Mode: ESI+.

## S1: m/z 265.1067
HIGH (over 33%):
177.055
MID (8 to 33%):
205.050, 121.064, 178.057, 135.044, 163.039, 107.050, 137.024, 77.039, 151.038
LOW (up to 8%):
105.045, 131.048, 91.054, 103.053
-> Ion C14H17O5+, likely [M+H]+ of C14H16O5; structure open. Eluted at 3.3 min.
Annotated peaks: 77.039 = C6H5+ (loss of C8H12O5); 91.054 = C7H7+ (loss of C7H10O5); 103.053 = C8H7+ (loss of C6H10O5); 107.050 = C7H7O+ (loss of C7H10O4); 121.064 = C8H9O+ (loss of C6H8O4); 131.048 = C9H7O+ (loss of C5H10O4); 135.044 = C8H7O2+ (loss of C6H10O3); 137.024 = C7H5O3+ (loss of C7H12O2); 151.038 = C8H7O3+ (loss of C6H10O2); 163.039 = C9H7O3+ (loss of C5H10O2); 177.055 = C10H9O3+ (loss of C4H8O2); 205.050 = C11H9O4+ (loss of C3H8O)

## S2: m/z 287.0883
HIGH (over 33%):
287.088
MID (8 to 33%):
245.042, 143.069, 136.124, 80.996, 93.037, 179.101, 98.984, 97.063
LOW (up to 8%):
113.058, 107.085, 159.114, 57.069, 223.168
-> Tentative composition C14H16NaO5+. This scan alone may not settle the call. Eluted at 3.1 min.
Annotated peaks: 57.069 = C4H9+; 80.996 = C4HO2+; 107.085 = C8H11+ (loss of C6H5NaO5); 245.042 = C11H10NaO5+ (loss of C3H6); 287.088 = precursor

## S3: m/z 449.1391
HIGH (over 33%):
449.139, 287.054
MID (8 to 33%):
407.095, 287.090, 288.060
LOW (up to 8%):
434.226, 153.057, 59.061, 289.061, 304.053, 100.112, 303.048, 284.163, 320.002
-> Ion C20H26NaO10+, likely [M+Na]+ of C20H26O10; structure open. Eluted at 2.5 min.

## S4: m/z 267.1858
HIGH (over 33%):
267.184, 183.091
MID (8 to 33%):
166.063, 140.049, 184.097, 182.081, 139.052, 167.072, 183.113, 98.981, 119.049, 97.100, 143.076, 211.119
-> Ion C18H23N2+, likely [M+H]+ of C18H22N2; structure open. Eluted at 4.5 min.
Annotated peaks: 97.100 = C7H13+ (loss of C11H10N2); 139.052 = C11H7+ (loss of C7H16N2); 140.049 = C10H6N+ (loss of C8H17N); 166.063 = C12H8N+ (loss of C6H15N); 183.091 = C12H11N2+ (loss of C6H12); 267.184 = precursor

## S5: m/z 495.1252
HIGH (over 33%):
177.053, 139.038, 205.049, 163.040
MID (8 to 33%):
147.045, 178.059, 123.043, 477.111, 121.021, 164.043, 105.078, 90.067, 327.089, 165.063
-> Precursor loses H2O to 477.111. Ranked ion formulas (unconfirmed): C21H23N2O12+ (89% of fragment height). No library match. Eluted at 2.6 min.

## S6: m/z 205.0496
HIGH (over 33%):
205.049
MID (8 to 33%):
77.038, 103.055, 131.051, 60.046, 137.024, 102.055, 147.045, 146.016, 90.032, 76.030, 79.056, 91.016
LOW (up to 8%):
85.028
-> Tentative composition C11H9O4+. Eluted at 2.5 min.

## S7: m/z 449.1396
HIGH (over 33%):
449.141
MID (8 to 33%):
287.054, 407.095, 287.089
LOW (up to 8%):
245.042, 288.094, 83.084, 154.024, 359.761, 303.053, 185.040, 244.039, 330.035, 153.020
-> Ion C20H26NaO10+, likely [M+Na]+ of C20H26O10; structure open. Eluted at 2.6 min.
Annotated peaks: 83.084 = C6H11+; 185.040 = C6H10NaO5+; 287.054 = C13H12NaO6+ (loss of C7H14O4); 407.095 = C17H20NaO10+ (loss of C3H6); 449.141 = precursor

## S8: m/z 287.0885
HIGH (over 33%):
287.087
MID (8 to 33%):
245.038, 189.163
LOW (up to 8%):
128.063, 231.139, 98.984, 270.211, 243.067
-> Tentative composition C14H16NaO5+. This scan alone may not settle the call. Eluted at 3.1 min.

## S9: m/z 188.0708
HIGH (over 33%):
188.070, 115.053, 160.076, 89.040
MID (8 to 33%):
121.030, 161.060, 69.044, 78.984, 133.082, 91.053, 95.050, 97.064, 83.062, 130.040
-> Tentative composition C11H10NO2+. Eluted at 2.9 min.
Annotated peaks: 89.040 = C7H5+ (loss of C4H5NO2); 91.053 = C7H7+ (loss of C4H3NO2); 115.053 = C9H7+ (loss of C2H3NO2); 121.030 = C7H5O2+ (loss of C4H5N); 160.076 = C10H10NO+ (loss of CO); 161.060 = C10H9O2+ (loss of HCN); 188.070 = precursor

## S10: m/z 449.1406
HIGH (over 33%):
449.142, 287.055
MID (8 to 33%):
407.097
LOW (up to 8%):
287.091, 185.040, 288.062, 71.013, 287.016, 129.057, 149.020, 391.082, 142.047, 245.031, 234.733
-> Ion C20H26NaO10+, likely [M+Na]+ of C20H26O10; structure open. Eluted at 2.5 min.

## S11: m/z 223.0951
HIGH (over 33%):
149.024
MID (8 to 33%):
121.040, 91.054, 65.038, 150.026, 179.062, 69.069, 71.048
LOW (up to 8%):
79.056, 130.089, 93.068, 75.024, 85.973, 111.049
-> Likely Diethyl phthalate, CCOC(=O)c1ccccc1C(=O)OCC (C12H14O4, [M+H]+). Eluted at 3.7 min.
Annotated peaks: 65.038 = C5H5+ (loss of C7H10O4); 69.069 = C5H9+ (loss of C7H6O4); 71.048 = C4H7O+ (loss of C8H8O3); 91.054 = C7H7+ (loss of C5H8O4); 93.068 = C7H9+ (loss of C5H6O4); 149.024 = C8H5O3+ (loss of C4H10O)
Possible structures for C12H14O4 [M+H]+ (probability): Diethyl phthalate, CCOC(=O)c1ccccc1C(=O)OCC: 0.82; something else: 0.18

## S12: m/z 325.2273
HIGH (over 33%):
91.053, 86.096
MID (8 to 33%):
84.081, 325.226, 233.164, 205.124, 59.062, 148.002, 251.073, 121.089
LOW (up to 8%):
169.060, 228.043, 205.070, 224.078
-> Likely Denatonium, CC[N+](CC)(CC(=O)Nc1c(C)cccc1C)Cc1ccccc1 (C21H29N2O, [M]+). Class: Carboxylic acids and derivatives. This scan alone may not settle the call. Eluted at 2.6 min.
Annotated peaks: 59.062 = C2H7N2+; 84.081 = C5H10N+; 86.096 = C5H12N+; 91.053 = C7H7+ benzyl/tropylium; 233.164 = C14H21N2O+ (loss of C7H8); 325.226 = precursor
Possible structures for C21H29N2O [M]+ (probability): Denatonium, CC[N+](CC)(CC(=O)Nc1c(C)cccc1C)Cc1ccccc1: 0.84; something else: 0.16

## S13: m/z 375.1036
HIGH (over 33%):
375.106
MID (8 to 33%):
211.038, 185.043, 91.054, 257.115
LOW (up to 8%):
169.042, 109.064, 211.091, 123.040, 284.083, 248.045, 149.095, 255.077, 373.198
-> Ranked ion formulas (unconfirmed): C15H23N2O5S2+ (89% of fragment height). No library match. Eluted at 2.7 min.

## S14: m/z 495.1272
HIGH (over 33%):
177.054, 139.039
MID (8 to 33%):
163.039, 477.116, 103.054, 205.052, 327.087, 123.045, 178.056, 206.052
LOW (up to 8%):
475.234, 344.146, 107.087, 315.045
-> Tentative composition C26H23O10+. Eluted at 2.6 min.
Annotated peaks: 103.054 = C8H7+; 139.039 = C7H7O3+; 163.039 = C9H7O3+; 177.054 = C10H9O3+; 327.087 = C18H15O6+ (loss of C8H8O4); 477.116 = C26H21O9+ (loss of H2O)

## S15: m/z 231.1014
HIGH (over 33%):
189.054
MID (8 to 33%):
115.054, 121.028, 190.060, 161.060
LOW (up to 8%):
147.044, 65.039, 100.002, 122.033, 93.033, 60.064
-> Ion C14H15O3+, likely [M+H]+ of C14H14O3; structure open. Eluted at 2.8 min.
Annotated peaks: 65.039 = C5H5+ (loss of C9H10O3); 93.033 = C6H5O+ (loss of C8H10O2); 115.054 = C9H7+ (loss of C5H8O3); 121.028 = C7H5O2+ (loss of C7H10O); 147.044 = C9H7O2+ (loss of C5H8O); 161.060 = C10H9O2+ (loss of C4H6O); 189.054 = C11H9O3+ (loss of C3H6)
Possible structures for C14H14O3 [M+H]+ (probability): 2-methyl-5-propan-2-yloxynaphthalene-1,4-dione, CC1=CC(=O)c2c(OC(C)C)cccc2C1=O: 0.35; something else: 0.65

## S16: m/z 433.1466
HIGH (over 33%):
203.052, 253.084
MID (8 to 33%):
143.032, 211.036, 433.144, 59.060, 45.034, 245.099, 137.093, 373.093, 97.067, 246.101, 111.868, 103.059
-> Ion C20H26NaO9+, likely [M+Na]+ of C20H26O9; structure open. Eluted at 2.8 min.
Annotated peaks: 45.034 = C2H5O+; 137.093 = C7H14NaO+; 203.052 = C6H12NaO6+; 211.036 = C11H8NaO3+; 253.084 = C14H14NaO3+ (loss of C6H12O6); 433.144 = precursor

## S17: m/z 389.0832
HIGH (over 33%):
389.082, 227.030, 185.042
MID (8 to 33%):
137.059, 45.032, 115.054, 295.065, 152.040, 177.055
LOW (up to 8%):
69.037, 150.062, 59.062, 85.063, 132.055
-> Ion C17H18NaO9+, likely [M+Na]+ of C17H18O9; structure open. Eluted at 2.5 min.
Annotated peaks: 45.032 = C2H5O+; 85.063 = C5H9O+; 115.054 = C9H7+; 137.059 = C8H9O2+; 177.055 = C10H9O3+; 185.042 = C6H10NaO5+; 227.030 = C11H8NaO4+ (loss of C6H10O5); 389.082 = precursor
Possible structures for C17H18O9 [M+Na]+ (probability): Isopsoralenoside, O=C(O)C=Cc1ccc2occc2c1OC1OC(CO)C(O)C(O)C1O: 0.10; Psoralenoside, O=C(O)C=Cc1cc2ccoc2cc1OC1OC(CO)C(O)C(O)C1O: 0.07; something else: 0.83

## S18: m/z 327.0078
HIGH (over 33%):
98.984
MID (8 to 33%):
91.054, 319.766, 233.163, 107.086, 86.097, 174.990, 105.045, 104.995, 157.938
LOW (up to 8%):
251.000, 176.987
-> By mass alone: 107.086 C8H11+, 91.054 C7H7+, 86.097 C5H12N+. No confident formula. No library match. Eluted at 4.1 min.

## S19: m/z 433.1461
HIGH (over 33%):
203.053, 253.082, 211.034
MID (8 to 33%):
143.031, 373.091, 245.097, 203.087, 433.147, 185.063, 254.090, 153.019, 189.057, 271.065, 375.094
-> Ion C20H26NaO9+, likely [M+Na]+ of C20H26O9; structure open. Eluted at 2.8 min.
Annotated peaks: 143.031 = C4H8NaO4+; 153.019 = C7H5O4+; 203.087 = C7H16NaO5+; 211.034 = C11H8NaO3+; 253.082 = C14H14NaO3+ (loss of C6H12O6); 373.091 = C17H18NaO8+ (loss of C3H8O); 433.147 = precursor

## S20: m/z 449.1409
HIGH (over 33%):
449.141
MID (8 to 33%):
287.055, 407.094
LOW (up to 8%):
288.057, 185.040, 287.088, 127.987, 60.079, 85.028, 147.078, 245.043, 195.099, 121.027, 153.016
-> Ion C20H26NaO10+, likely [M+Na]+ of C20H26O10; structure open. Eluted at 2.6 min.

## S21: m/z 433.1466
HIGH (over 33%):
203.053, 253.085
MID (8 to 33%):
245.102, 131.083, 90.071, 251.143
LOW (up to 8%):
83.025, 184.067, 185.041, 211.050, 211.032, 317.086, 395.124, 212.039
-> Ion C20H26NaO9+, likely [M+Na]+ of C20H26O9; structure open. Eluted at 2.7 min.
Annotated peaks: 185.041 = C6H10NaO5+; 245.102 = C11H17O6+ (loss of C9H9NaO3); 251.143 = C18H19O+ (loss of C2H7NaO8); 253.085 = C14H14NaO3+ (loss of C6H12O6)

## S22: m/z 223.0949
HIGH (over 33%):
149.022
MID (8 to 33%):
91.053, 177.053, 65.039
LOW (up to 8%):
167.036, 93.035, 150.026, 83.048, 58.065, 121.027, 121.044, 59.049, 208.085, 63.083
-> Likely Diethyl phthalate, CCOC(=O)c1ccccc1C(=O)OCC (C12H14O4, [M+H]+). Eluted at 3.7 min.
Annotated peaks: 59.049 = C3H7O+ (loss of C9H8O3); 65.039 = C5H5+ (loss of C7H10O4); 83.048 = C5H7O+ (loss of C7H8O3); 91.053 = C7H7+ (loss of C5H8O4); 121.027 = C7H5O2+ (loss of C5H10O2); 149.022 = C8H5O3+ (loss of C4H10O); 177.053 = C10H9O3+ (loss of C2H6O)
Possible structures for C12H14O4 [M+H]+ (probability): Diethyl phthalate, CCOC(=O)c1ccccc1C(=O)OCC: 0.82; something else: 0.18

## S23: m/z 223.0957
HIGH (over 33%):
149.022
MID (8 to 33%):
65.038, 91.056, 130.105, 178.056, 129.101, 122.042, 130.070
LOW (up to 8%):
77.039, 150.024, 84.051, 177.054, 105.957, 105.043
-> Likely Diethyl phthalate, CCOC(=O)c1ccccc1C(=O)OCC (C12H14O4, [M+H]+). This scan alone may not settle the call. Eluted at 3.7 min.
Annotated peaks: 65.038 = C5H5+ (loss of C7H10O4); 77.039 = C6H5+ phenyl; 149.022 = C8H5O3+ (loss of C4H10O); 177.054 = C10H9O3+ (loss of C2H6O)
Possible structures for C12H14O4 [M+H]+ (probability): Diethyl phthalate, CCOC(=O)c1ccccc1C(=O)OCC: 0.80; something else: 0.20

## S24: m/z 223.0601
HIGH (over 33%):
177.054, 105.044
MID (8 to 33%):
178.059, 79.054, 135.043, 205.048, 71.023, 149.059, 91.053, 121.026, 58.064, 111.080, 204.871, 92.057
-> Tentative composition C11H11O5+. Eluted at 3.3 min.
Annotated peaks: 79.054 = C6H7+ (loss of C5H4O5); 91.053 = C7H7+ (loss of C4H4O5); 135.043 = C8H7O2+ (loss of C3H4O3); 149.059 = C9H9O2+ (loss of C2H2O3); 177.054 = C10H9O3+ (loss of CH2O2); 205.048 = C11H9O4+ (loss of H2O)

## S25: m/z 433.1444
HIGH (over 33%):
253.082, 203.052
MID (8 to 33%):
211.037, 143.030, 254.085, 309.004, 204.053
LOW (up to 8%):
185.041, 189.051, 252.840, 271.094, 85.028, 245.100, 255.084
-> Ion C20H26NaO9+, likely [M+Na]+ of C20H26O9; structure open. Eluted at 2.8 min.
Annotated peaks: 85.028 = C4H5O2+; 143.030 = C4H8NaO4+; 185.041 = C6H10NaO5+; 189.051 = C9H10NaO3+; 253.082 = C14H14NaO3+ (loss of C6H12O6)

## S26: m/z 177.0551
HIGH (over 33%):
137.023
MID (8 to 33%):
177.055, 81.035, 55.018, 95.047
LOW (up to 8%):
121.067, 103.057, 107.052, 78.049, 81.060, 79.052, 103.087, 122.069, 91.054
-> Ion C10H9O3+, likely [M+H]+ of C10H8O3; structure open. This scan alone may not settle the call. Eluted at 3.1 min.
Annotated peaks: 55.018 = C3H3O+ (loss of C7H6O2); 79.052 = C6H7+ (loss of C4H2O3); 91.054 = C7H7+ (loss of C3H2O3); 95.047 = C6H7O+ (loss of C4H2O2); 137.023 = C7H5O3+ (loss of C3H4); 177.055 = precursor
Possible structures for C10H8O3 [M+H]+ (probability): 4-(furan-3-yl)-5-methylfuran-2-carbaldehyde, Cc1oc(C=O)cc1-c1ccoc1: 0.13; 4-(furan-2-yl)benzene-1,3-diol, Oc1ccc(-c2ccco2)c(O)c1: 0.07; 5-hydroxy-2-methylchromone, Cc1cc(=O)c2c(O)cccc2o1: 0.04; something else: 0.76

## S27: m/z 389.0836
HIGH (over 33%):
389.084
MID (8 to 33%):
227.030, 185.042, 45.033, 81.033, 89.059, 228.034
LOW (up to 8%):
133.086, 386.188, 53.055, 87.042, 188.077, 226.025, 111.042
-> Tentative composition C17H18NaO9+. Eluted at 2.5 min.
Annotated peaks: 45.033 = C2H5O+; 81.033 = C5H5O+; 87.042 = C4H7O2+; 89.059 = C4H9O2+; 133.086 = C6H13O3+; 185.042 = C6H10NaO5+; 227.030 = C11H8NaO4+ (loss of C6H10O5); 389.084 = precursor

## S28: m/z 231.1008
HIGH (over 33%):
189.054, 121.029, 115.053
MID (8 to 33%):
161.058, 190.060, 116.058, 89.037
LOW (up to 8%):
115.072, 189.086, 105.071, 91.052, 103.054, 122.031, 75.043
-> Ion C14H15O3+, likely [M+H]+ of C14H14O3; structure open. Class: Naphthalenes. Eluted at 2.8 min.
Annotated peaks: 89.037 = C7H5+ (loss of C7H10O3); 91.052 = C7H7+ (loss of C7H8O3); 103.054 = C8H7+ (loss of C6H8O3); 105.071 = C8H9+ (loss of C6H6O3); 115.053 = C9H7+ (loss of C5H8O3); 121.029 = C7H5O2+ (loss of C7H10O); 161.058 = C10H9O2+ (loss of C4H6O); 189.054 = C11H9O3+ (loss of C3H6)
Possible structures for C14H14O3 [M+H]+ (probability): 2-methyl-5-propan-2-yloxynaphthalene-1,4-dione, CC1=CC(=O)c2c(OC(C)C)cccc2C1=O: 0.35; something else: 0.65

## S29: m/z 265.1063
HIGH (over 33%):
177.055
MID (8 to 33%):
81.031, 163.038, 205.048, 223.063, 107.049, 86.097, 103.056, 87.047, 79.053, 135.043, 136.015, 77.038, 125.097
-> By mass alone: 125.097 C8H13O+, 86.097 C5H12N+. No confident formula. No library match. Eluted at 3.5 min.

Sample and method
Organism: Nepenthes x ventrata
Acquired on: Bruker Daltonics maXis series
Study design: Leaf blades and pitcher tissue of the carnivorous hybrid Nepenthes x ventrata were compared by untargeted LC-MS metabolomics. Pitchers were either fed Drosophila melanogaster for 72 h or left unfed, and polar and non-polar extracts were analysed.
This injection: treatment: fed Drosophila melanogaster; method: diluted 1:10 injection, positive mode; extract: non-polar (MTBE); time: 72 h; material: pitcher tissue
Data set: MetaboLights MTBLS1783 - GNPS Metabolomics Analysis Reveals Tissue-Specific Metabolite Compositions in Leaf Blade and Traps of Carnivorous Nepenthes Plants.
